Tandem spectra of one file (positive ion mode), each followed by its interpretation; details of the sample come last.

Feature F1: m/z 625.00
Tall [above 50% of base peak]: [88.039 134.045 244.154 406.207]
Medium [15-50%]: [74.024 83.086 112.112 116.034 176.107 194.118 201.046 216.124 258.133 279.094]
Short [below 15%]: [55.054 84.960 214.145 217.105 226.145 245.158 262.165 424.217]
Likely inorganic or metal-containing ion. This scan alone may not settle the call. Estimated probability 0.78. Elutes at 133 s.

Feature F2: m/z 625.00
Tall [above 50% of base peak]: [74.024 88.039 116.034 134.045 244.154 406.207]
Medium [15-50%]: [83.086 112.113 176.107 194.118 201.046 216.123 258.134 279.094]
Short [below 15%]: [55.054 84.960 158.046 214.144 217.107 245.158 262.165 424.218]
Likely inorganic or metal-containing ion. This scan alone may not settle the call. Estimated probability 0.78. Elutes at 133 s.

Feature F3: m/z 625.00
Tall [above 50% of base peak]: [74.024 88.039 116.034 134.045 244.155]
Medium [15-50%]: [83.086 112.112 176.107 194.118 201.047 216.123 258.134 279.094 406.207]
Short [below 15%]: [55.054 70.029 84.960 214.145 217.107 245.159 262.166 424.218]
Likely inorganic or metal-containing ion. This scan alone may not settle the call. Estimated probability 0.78. Elutes at 134 s.

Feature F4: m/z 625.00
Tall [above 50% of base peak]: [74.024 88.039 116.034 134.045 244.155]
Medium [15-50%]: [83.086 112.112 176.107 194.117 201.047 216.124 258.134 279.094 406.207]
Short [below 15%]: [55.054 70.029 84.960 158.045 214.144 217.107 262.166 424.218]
Likely inorganic or metal-containing ion. This scan alone may not settle the call. Estimated probability 0.78. Elutes at 134 s.

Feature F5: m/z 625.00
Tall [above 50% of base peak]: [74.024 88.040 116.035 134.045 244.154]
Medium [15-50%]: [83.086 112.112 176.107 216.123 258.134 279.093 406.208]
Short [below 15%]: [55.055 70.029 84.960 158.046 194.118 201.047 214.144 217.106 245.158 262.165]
Likely inorganic or metal-containing ion. This scan alone may not settle the call. Estimated probability 0.78. Elutes at 134 s.

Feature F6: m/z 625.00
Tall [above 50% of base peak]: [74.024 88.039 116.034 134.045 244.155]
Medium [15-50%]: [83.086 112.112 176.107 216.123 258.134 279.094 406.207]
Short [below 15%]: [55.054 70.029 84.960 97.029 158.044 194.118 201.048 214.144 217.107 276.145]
Likely inorganic or metal-containing ion. This scan alone may not settle the call. Estimated probability 0.78. Elutes at 134 s.

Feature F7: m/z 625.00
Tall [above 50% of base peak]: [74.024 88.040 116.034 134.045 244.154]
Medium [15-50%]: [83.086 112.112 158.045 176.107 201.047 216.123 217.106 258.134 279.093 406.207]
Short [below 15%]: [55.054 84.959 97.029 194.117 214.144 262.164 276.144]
Likely inorganic or metal-containing ion. This scan alone may not settle the call. Estimated probability 0.78. Elutes at 135 s.

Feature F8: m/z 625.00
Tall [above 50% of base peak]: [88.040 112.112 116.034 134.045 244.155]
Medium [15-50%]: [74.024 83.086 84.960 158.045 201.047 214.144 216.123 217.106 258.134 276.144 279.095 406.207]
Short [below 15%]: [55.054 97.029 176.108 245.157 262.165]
Likely inorganic or metal-containing ion. This scan alone may not settle the call. Estimated probability 0.78. Elutes at 135 s.

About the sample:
Source given for the study: cover crops
Sample: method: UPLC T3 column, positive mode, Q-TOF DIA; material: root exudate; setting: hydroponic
Title: CoverCrop RootExudates LCMS/MS DIA
MassIVE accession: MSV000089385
